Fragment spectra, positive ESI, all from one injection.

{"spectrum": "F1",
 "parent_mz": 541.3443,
 "peak_list": [[70.067, 61], [98.095, 66, "C6H12N+"], [110.067, 83], [112.111, 111, "C7H14N+"], [120.083, 59], [129.138, 182, "C7H17N2+"], [136.072, 60], [151.074, 64, "C9H11O2+"], [173.127, 60, "C8H17N2O2+"], [175.119, 61, "C6H15N4O2+"], [185.130, 44, "C14H17+"], [191.070, 999, "C11H11O3+"], [192.072, 89], [196.184, 67], [206.114, 50], [213.122, 55, "C10H17N2O3+"], [217.115, 52, "C9H17N2O4+"], [226.125, 55], [247.147, 47, "C19H19+"], [248.129, 169, "C14H18NO3+"], [277.196, 54, "C21H25+"], [297.052, 46], [304.173, 49], [342.058, 47], [351.272, 50, "C19H35N4O2+"], [360.225, 52, "C20H30N3O3+"], [361.232, 62, "C22H33O4+"], [362.242, 106], [377.255, 305], [378.262, 66, "C22H36NO4+"], [380.128, 49], [496.334, 49], [523.332, 47], [524.320, 96], [539.276, 50], [541.340, 591, "C30H45N4O5+ (precursor)"]]}
Assignment: C30H45N4O5+; most likely C30H44N4O5 as [M+H]+. No structure assigned. Eluted at 173 s.

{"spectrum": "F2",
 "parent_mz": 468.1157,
 "peak_list": [[70.065, 88, "C4H8N+"], [86.095, 70, "C5H12N+"], [110.071, 148, "C5H8N3+"], [128.109, 49], [129.102, 79, "C6H13N2O+"], [132.081, 49, "C9H10N+"], [136.077, 57, "C5H14NOS+"], [143.067, 40], [147.087, 43, "C4H11N4O2+"], [148.051, 343], [160.073, 51], [162.054, 49], [176.081, 999], [177.086, 234], [178.085, 50], [195.152, 72], [202.080, 50, "C7H12N3O4+"], [205.106, 110], [224.099, 41], [263.051, 44], [265.127, 46], [269.131, 51], [279.138, 42], [285.093, 44], [289.111, 41], [357.129, 46], [388.153, 531, "C19H23ClN5O2+"], [389.155, 188], [390.148, 201], [391.141, 56, "C18H23N4O4S+"]]}
Assignment: C19H23ClN5O5S+; most likely C19H22ClN5O5S as [M+H]+. No structure assigned. Class: Diazinanes. A better scan would help confirm this. Eluted at 172 s.
Ranked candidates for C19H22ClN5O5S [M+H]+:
  O=c1n(CCCN2CCN(c3ccc(OS(=O)(=O)O)c(Cl)c3)CC2)nc2ccccn12 (in silico) (12%)
  O=c1n(CCCN2CCN(c3ccc(Cl)c(OS(=O)(=O)O)c3)CC2)nc2ccccn12 (in silico) (6%)
  none of these (82%)

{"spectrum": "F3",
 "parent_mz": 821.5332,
 "peak_list": [[337.250, 65], [355.264, 91, "C24H35O2+"], [356.262, 55], [357.280, 152, "C24H37O2+"], [373.267, 41], [381.220, 39], [401.345, 43], [413.263, 77], [414.273, 53], [417.236, 38], [417.329, 60], [429.234, 296, "C24H38KO4+"], [430.231, 110], [431.246, 80], [435.246, 198], [437.194, 38], [437.272, 46], [440.276, 40], [447.243, 999], [448.244, 290], [449.247, 106], [451.222, 39], [465.256, 70], [466.255, 49], [467.264, 119, "C25H39O8+"], [468.276, 42], [624.370, 194], [624.868, 173], [625.371, 126], [625.877, 126], [626.882, 70], [633.873, 64], [819.512, 791], [821.523, 933, "C48H78KO8+ (precursor)"]]}
Assignment: Best ion formula, uncertain: C48H78KO8+. This ion alone may not settle the call. Eluted at 363 s.

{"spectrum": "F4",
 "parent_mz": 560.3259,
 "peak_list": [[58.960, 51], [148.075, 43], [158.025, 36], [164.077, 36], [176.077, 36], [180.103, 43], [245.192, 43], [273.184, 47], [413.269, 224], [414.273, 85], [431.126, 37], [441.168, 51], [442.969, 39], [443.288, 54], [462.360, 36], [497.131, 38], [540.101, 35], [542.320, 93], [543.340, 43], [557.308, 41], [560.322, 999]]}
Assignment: Best ion formula, uncertain: C29H47NNaO8+. A better scan would help confirm this. Eluted at 283 s.

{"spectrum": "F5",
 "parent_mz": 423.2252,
 "peak_list": [[70.065, 231, "C4H8N+"], [83.059, 221, "C4H7N2+"], [84.045, 361, "C4H6NO+"], [84.079, 261, "C5H10N+"], [85.027, 231, "C4H5O2+"], [86.096, 388, "C5H12N+"], [116.070, 241, "C5H10NO2+"], [130.065, 297, "C9H8N+"], [136.075, 257, "C8H10NO+"], [138.057, 197], [169.019, 227], [171.086, 197, "C6H11N4O2+"], [192.067, 224], [198.092, 421, "C13H12NO+"], [199.083, 251], [215.138, 237, "C10H19N2O3+"], [236.969, 207], [246.115, 391], [247.101, 194, "C8H15N4O5+"], [264.121, 999, "C14H18NO4+"], [282.128, 254], [295.118, 284, "C15H19O6+"], [341.146, 311], [359.175, 207], [389.167, 334]]}
Assignment: Best ion formula, uncertain: C20H31N4O6+. The call may need more than this one scan. Eluted at 164 s.
Ranked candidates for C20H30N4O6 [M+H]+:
  Lys-Phe-Glu, NCCCCC(N)C(=O)NC(Cc1ccccc1)C(=O)NC(CCC(=O)O)C(=O)O (42%)
  none of these (58%)

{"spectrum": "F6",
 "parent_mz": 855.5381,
 "peak_list": [[89.060, 62], [133.083, 63], [177.111, 52], [284.170, 49], [359.205, 51, "C18H31O7+"], [430.225, 69], [430.328, 66], [433.217, 48], [445.251, 71], [447.247, 55], [449.228, 75], [465.257, 67], [508.936, 49], [534.804, 50], [565.196, 48], [582.741, 45], [591.276, 49], [606.198, 52], [618.553, 48], [704.878, 45], [837.528, 155, "C48H78KO9+"], [838.534, 52], [851.135, 58], [853.506, 177], [855.526, 999, "C48H80KO10+ (precursor)"]]}
Assignment: Best ion formula, uncertain: C48H80KO10+. This ion alone may not settle the call. Eluted at 258 s.

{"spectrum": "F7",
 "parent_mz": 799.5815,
 "peak_list": [[337.254, 80], [355.264, 999, "C24H35O2+"], [356.267, 246], [357.274, 42, "C24H37O2+"], [373.274, 114, "C24H37O3+"], [374.278, 35], [709.516, 44], [727.530, 108, "C48H71O5+"], [728.541, 37], [745.545, 49, "C48H73O6+"], [746.550, 30]]}
Assignment: Tentatively CC(CCC(=O)OC1CCC2(C)C(C1)CC(O)C1C2CC(O)C2(C)C(C(C)CCC(=O)O)CCC12)C1CCC2C3C(O)CC4CC(O)CCC4(C)C3CC(O)C12C or a related isomer (C48H78O9, [M+H]+). Eluted at 370 s.
Ranked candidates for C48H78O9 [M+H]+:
  CC(CCC(=O)OC1CCC2(C)C(C1)CC(O)C1C2CC(O)C2(C)C(C(C)CCC(=O)O)CCC12)C1CCC2C3C(O)CC4CC(O)CCC4(C)C3CC(O)C12C (38%)
  CC(CCC(=O)OC(=O)CCC(C)C1CCC2C3C(O)CC4CC(O)CCC4(C)C3CC(O)C12C)C1CCC2C3C(O)CC4CC(O)CCC4(C)C3CC(O)C12C (32%)
  none of these (30%)

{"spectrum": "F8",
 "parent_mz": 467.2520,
 "peak_list": [[70.066, 49, "C4H8N+"], [110.070, 63, "C5H8N3+"], [116.068, 46], [125.069, 29, "C6H9N2O+"], [136.074, 34, "C8H10NO+"], [148.049, 60, "C7H6N3O+"], [148.083, 44], [149.053, 36, "C4H9N2O4+"], [159.089, 36], [169.061, 37, "C7H9N2O3+"], [176.081, 294, "C9H10N3O+"], [215.140, 32], [258.109, 36], [263.144, 32, "C19H19O+"], [317.146, 30], [334.075, 34], [368.109, 31], [388.152, 146], [389.153, 52], [390.154, 66], [407.234, 30], [467.247, 999, "C22H35N4O7+ (precursor)"]]}
Assignment: C22H35N4O7+; most likely C22H34N4O7 as [M+H]+. No structure assigned. Class: Polypeptides. A better scan would help confirm this. Eluted at 174 s.
Ranked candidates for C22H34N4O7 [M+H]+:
  CC(C)CC(NC(=O)C(NC(=O)C(N)Cc1ccccc1)C(C)O)C(=O)NC(CO)C(=O)O (in silico) (13%)
  CCC(C)C(NC(=O)C(NC(=O)C(N)Cc1ccccc1)C(C)O)C(=O)NC(CO)C(=O)O (in silico) (5%)
  none of these (82%)

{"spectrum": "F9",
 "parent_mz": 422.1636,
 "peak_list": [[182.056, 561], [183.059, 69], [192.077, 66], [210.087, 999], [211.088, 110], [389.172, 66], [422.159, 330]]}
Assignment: C19H25ClN5O4+; most likely C19H24ClN5O4 as [M+H]+. No structure assigned. Class: Diazinanes. Eluted at 85 s.
Ranked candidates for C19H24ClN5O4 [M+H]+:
  O=c1n(CCCN2CCN(c3ccc(O)c(Cl)c3)CC2)nc2n1C=CC(O)C2O (50%)
  none of these (50%)

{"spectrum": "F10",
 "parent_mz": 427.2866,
 "peak_list": [[85.027, 78], [95.084, 87], [121.101, 61, "C9H13+"], [133.100, 74], [135.114, 66], [159.115, 83], [189.163, 58, "C14H21+"], [192.015, 58], [219.175, 49, "C15H23O+"], [220.934, 50], [229.198, 89], [259.206, 56, "C18H27O+"], [305.247, 57, "C20H33O2+"], [409.345, 58], [424.343, 156], [425.347, 118], [427.281, 999, "C25H40NaO4+ (precursor)"]]}
Assignment: Best ion formula, uncertain: C25H40NaO4+. Class: Steroids and steroid derivatives. This ion alone may not settle the call. Eluted at 398 s.

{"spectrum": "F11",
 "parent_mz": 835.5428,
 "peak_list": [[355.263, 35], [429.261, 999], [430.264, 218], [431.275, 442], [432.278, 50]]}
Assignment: Best ion formula, uncertain: C48H76NaO10+. Class: Steroids and steroid derivatives. Eluted at 256 s.

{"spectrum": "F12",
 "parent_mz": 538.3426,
 "peak_list": [[91.052, 88, "C7H7+"], [102.055, 151, "C4H8NO2+"], [130.049, 357, "C5H8NO3+"], [133.085, 131], [145.101, 88, "C11H13+"], [147.113, 106], [148.062, 560], [149.064, 178], [159.117, 73, "C12H15+"], [175.148, 77, "C13H19+"], [189.161, 75, "C14H21+"], [199.149, 148, "C15H19+"], [209.135, 202, "C9H21O5+"], [211.149, 85, "C16H19+"], [213.159, 225], [225.163, 90, "C17H21+"], [227.140, 191, "C16H19O+"], [227.176, 95, "C17H23+"], [229.157, 162, "C16H21O+"], [230.103, 398, "C10H16NO5+"], [237.164, 93, "C18H21+"], [239.181, 71], [241.198, 80], [295.208, 73, "C14H31O6+"], [295.245, 148], [296.206, 102, "C13H30NO6+"], [319.244, 533, "C17H35O5+"], [320.241, 214, "C16H34NO5+"], [337.254, 999, "C17H37O6+"], [338.255, 328], [355.263, 128, "C24H35O2+"], [484.305, 994, "C29H42NO5+"], [485.308, 362], [486.316, 96], [502.320, 75], [503.325, 73]]}
Assignment: [M+H]+ of C29H47NO8; probably Glu-CA, CC(CCC(=O)NC(CCC(=O)O)C(=O)O)C1CCC2C3C(O)CC4CC(O)CCC4(C)C3CC(O)C12C or a near isomer. A better scan would help confirm this. Eluted at 250 s.
Ranked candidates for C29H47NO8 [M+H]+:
  Glu-CA, CC(CCC(=O)NC(CCC(=O)O)C(=O)O)C1CCC2C3C(O)CC4CC(O)CCC4(C)C3CC(O)C12C (27%)
  none of these (73%)

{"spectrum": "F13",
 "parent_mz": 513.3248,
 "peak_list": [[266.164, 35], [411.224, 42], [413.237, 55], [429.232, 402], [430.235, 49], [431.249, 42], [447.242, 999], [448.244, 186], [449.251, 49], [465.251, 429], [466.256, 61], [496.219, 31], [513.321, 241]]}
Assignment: Best ion formula, uncertain: C29H46NaO6+. This ion alone may not settle the call. Some main peaks are unassigned, so the spectrum may be mixed. Eluted at 335 s.

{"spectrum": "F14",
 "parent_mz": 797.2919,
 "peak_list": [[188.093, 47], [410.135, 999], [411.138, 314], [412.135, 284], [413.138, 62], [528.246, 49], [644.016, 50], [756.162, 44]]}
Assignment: C38H44Cl2N10NaO4+; most likely C19H22ClN5O2 as [2M+Na]+. No structure assigned. This ion alone may not settle the call. Eluted at 182 s.

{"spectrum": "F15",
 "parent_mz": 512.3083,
 "peak_list": [[126.022, 192, "C2H8NO3S+"], [128.020, 63], [145.104, 76, "C8H17S+"], [151.075, 999, "C9H11O2+"], [152.080, 86], [189.127, 124, "C13H17O+"], [191.105, 79, "C12H15O2+"], [203.138, 58], [231.035, 55], [255.100, 57, "C16H15O3+"], [493.303, 46], [509.316, 57], [509.366, 50]]}
Assignment: C27H46NO6S+; most likely C27H45NO6S as [M+H]+. No structure assigned. A better scan would help confirm this. Eluted at 371 s.
Ranked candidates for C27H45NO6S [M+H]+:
  Cc1c(O)cc2c(c1C)OC(C)(CCCC(C)CCCC(C)CCC(=O)NCCS(=O)(=O)O)CC2 (in silico) (12%)
  none of these (88%)

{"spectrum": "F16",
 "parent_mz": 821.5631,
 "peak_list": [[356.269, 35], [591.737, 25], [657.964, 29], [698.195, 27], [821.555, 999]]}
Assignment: Best ion formula, uncertain: C48H78NaO9+. This ion alone may not settle the call. Eluted at 370 s.

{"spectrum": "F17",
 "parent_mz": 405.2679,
 "peak_list": [[93.071, 303, "C7H9+"], [95.085, 277, "C7H11+"], [105.069, 386, "C8H9+"], [107.085, 405, "C8H11+"], [109.100, 334, "C8H13+"], [119.085, 460, "C9H11+"], [131.086, 247, "C10H11+"], [133.102, 235, "C10H13+"], [143.085, 287, "C11H11+"], [145.100, 810, "C11H13+"], [147.116, 326, "C11H15+"], [157.100, 670, "C12H13+"], [159.117, 669, "C12H15+"], [161.132, 438, "C12H17+"], [169.101, 282, "C13H13+"], [171.117, 434, "C13H15+"], [173.133, 227, "C13H17+"], [183.115, 330, "C14H15+"], [185.133, 490, "C14H17+"], [195.116, 428, "C15H15+"], [197.131, 999, "C15H17+"], [199.148, 918, "C15H19+"], [209.132, 413, "C16H17+"], [211.148, 729, "C16H19+"], [213.163, 754, "C16H21+"], [225.165, 285, "C17H21+"], [227.143, 234, "C16H19O+"], [229.159, 314, "C16H21O+"], [243.137, 446, "C16H19O2+"], [293.189, 225, "C21H25O+"], [305.227, 281, "C23H29+"], [307.240, 268, "C23H31+"], [323.237, 526, "C23H31O+"], [333.220, 231, "C24H29O+"], [351.233, 311, "C24H31O2+"], [353.248, 276]]}
Assignment: C24H37O5+; most likely C24H36O5 as [M+H]+. No structure assigned. Class: Steroids and steroid derivatives. Eluted at 270 s.
Ranked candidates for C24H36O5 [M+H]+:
  7beta-hydroxy-3,12-dioxo-5beta-cholan-24-oate, CC(CCC(=O)O)C1CCC2C3C(O)CC4CC(=O)CCC4(C)C3CC(=O)C12C (18%)
  CC(CCC(=O)O)C1CC(=O)C2=C3CCC4CC(O)CCC4(C)C3CC(O)C21C (5%)
  none of these (77%)

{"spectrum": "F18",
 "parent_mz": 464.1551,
 "peak_list": [[98.096, 345, "C6H12N+"], [148.075, 77, "C9H10NO+"], [164.070, 161, "C9H10NO2+"], [169.028, 64], [174.064, 40], [176.070, 631, "C10H10NO2+"], [177.074, 57], [203.997, 49, "C8H8Cl2NO+"], [205.995, 41], [218.117, 269, "C13H16NO2+"], [219.122, 33], [244.017, 32], [259.040, 96, "C11H13Cl2N2O+"], [261.036, 53], [301.087, 999, "C14H19Cl2N2O+"], [302.088, 137], [303.084, 595], [304.088, 86], [305.082, 32], [464.150, 473, "C23H28Cl2N3O3+ (precursor)"]]}
Assignment: Tentatively O=C1CCc2ccc(OCCCCN3CCN(c4ccc(O)c(Cl)c4Cl)CC3)cc2N1 (C23H27Cl2N3O3, [M+H]+). Class: Diazinanes. Eluted at 253 s.
Ranked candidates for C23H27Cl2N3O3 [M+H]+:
  O=C1CCc2ccc(OCCCCN3CCN(c4ccc(O)c(Cl)c4Cl)CC3)cc2N1 (59%)
  O=C1CCc2ccc(OCCCCN3CC[N+]([O-])(c4cccc(Cl)c4Cl)CC3)cc2N1 (6%)
  O=C1CCc2ccc(OCCCC[N+]3([O-])CCN(c4cccc(Cl)c4Cl)CC3)cc2N1 (5%)
  none of these (30%)

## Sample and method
Source: Homo sapiens
MS platform: maXis
Study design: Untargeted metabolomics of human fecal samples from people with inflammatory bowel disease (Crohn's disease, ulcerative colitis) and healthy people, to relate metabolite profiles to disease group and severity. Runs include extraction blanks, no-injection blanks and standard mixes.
Preparation in this study: Fecal extracts analysed by C18 reversed-phase UHPLC coupled to a high-resolution Q-Exactive mass spectrometer.
Clinical group: Crohn's disease
Material: feces
Title: IBD Severity Part 2 Human Samples
